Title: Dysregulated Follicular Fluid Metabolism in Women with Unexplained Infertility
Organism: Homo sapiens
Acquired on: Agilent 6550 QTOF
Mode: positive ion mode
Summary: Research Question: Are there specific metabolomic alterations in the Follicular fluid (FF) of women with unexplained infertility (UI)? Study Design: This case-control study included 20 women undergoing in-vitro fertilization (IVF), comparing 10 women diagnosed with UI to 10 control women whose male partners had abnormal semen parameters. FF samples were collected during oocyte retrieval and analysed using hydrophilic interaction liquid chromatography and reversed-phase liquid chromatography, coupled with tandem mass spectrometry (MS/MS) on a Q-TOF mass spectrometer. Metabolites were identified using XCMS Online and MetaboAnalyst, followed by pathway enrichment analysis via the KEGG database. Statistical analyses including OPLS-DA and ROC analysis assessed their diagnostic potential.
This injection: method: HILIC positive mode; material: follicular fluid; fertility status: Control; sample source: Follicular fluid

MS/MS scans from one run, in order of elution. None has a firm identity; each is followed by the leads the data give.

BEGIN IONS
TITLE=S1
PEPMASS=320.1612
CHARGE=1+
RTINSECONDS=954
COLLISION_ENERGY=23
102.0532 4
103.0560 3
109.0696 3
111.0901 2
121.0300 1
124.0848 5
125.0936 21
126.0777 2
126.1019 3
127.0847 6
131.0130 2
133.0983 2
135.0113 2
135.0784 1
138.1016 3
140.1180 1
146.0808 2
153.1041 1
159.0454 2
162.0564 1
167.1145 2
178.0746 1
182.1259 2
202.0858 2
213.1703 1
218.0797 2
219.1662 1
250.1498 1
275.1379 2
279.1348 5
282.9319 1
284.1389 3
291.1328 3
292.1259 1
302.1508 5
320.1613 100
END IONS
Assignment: Losses from the precursor: H2O to 302.1508, 2 H2O to 284.1389, CH3NO to 275.1379. Tentative formulas, best first: C13H26N3O4S+ 0.54. If right, neutral C13H25N3O4S, [M+H]+. If C13H26N3O4S+: peaks explained: 302.1508 C13H24N3O3S+, 284.1389 C13H22N3O2S+, 279.1348 C11H23N2O4S+, 182.1259 C9H16N3O+, 162.0564 C6H12NO2S+, 159.0454 C7H11O2S+, 138.1016 C7H12N3+, 135.0784 C9H11O+, 127.0847 C6H11N2O+, 126.1019 C6H12N3+, 124.0848 C6H10N3+, 121.0300 C4H9O2S+, 111.0901 C6H11N2+, 103.0560 C5H11S+, 102.0532 C4H8NO2+.

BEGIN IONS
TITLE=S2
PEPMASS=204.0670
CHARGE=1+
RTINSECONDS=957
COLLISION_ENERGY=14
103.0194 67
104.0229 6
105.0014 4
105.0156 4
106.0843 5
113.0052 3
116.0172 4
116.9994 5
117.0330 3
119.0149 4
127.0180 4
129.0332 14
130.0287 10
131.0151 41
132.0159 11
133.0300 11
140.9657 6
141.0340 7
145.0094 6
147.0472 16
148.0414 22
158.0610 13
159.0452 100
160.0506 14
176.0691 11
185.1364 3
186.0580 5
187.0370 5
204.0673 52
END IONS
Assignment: Losses from the precursor: CH3NO to 159.0452, CH2O2 to 158.0610.

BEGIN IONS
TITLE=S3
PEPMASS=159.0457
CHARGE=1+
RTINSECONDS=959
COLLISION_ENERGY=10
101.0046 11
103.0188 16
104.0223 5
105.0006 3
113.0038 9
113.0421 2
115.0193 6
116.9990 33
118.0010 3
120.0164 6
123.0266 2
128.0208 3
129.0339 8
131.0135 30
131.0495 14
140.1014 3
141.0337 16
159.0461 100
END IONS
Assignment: Losses from the precursor: H2O to 141.0337, CO to 131.0495, C2H4 to 131.0135, C3H6 to 116.9990.

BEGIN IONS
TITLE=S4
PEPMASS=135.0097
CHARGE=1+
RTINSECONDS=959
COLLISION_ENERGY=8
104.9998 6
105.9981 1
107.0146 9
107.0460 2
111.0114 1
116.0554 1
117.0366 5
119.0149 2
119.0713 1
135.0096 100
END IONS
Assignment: Losses from the precursor: CO to 107.0146, CH2O to 104.9998.

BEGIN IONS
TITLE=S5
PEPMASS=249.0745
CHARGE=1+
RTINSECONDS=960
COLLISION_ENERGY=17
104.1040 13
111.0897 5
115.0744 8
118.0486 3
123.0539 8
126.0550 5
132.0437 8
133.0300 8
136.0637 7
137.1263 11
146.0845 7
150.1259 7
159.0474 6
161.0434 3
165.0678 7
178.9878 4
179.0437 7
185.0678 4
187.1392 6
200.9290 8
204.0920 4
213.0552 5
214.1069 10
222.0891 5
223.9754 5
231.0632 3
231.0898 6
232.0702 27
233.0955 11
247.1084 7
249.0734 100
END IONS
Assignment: Losses from the precursor: H2O to 231.0632. Fragments with one fitting formula: 123.0539 C6H7N2O+, 118.0486 C4H8NO3+.

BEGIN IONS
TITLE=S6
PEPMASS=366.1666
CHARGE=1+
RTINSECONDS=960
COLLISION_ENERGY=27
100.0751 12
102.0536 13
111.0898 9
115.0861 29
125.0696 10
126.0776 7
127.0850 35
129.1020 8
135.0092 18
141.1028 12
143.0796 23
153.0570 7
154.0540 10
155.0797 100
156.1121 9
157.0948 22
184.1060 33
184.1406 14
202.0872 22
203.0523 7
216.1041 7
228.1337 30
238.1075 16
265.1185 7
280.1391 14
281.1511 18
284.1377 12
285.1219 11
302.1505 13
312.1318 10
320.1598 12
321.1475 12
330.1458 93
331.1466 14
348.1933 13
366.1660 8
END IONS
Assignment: Losses from the precursor: CH2O2 to 320.1598, CH2O2 + H2O to 302.1505. Fragments with one fitting formula: 155.0797 C7H11N2O2+, 143.0796 C6H11N2O2+, 127.0850 C6H11N2O+, 125.0696 C6H9N2O+, 102.0536 C4H8NO2+.

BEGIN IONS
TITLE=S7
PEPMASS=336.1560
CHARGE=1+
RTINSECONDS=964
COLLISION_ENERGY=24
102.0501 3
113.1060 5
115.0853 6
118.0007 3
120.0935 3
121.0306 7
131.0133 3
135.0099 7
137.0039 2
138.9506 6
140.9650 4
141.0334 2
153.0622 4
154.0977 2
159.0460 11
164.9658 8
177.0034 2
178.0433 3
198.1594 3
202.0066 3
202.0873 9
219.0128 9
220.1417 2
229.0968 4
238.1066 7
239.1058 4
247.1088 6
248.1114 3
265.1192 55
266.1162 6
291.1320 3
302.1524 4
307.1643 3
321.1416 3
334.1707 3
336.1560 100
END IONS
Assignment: Fragments with one fitting formula: 115.0853 C5H11N2O+, 113.1060 C6H13N2+.

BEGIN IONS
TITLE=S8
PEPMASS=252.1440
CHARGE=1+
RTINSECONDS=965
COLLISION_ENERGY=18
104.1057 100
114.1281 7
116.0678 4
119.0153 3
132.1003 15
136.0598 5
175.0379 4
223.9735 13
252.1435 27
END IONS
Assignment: Fragments with one fitting formula: 132.1003 C6H14NO2+, 104.1057 C5H14NO+.
